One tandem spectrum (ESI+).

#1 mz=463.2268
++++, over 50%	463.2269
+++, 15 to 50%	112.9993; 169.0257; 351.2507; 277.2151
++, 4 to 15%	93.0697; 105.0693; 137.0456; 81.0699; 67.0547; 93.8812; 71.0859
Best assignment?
Tentative formulas, best first: C19H32N6NaO6+ (94% of fragment height). Top candidate: [M+Na]+ of C19H32N6O6. Under C19H32N6NaO6+: assigned ions: 351.2507 C17H31N6O2+, 169.0257 C9H6NaO2+, 137.0456 C5H5N4O+, 105.0693 C8H9+, 93.0697 C7H9+, 81.0699 C6H9+, 71.0859 C5H11+, 67.0547 C5H7+. RT = 4.7 min

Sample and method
Organism or sample type: Mus musculus
Acquired on: Q Exactive
Preparation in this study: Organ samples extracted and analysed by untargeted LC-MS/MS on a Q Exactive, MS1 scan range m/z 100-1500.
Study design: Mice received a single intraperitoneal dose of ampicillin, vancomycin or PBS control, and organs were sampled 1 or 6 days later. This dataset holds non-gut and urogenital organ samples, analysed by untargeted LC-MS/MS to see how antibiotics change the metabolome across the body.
Material: heart
Sex: female
Data set: ABX 3D Mouse Plates 22-28
Accession: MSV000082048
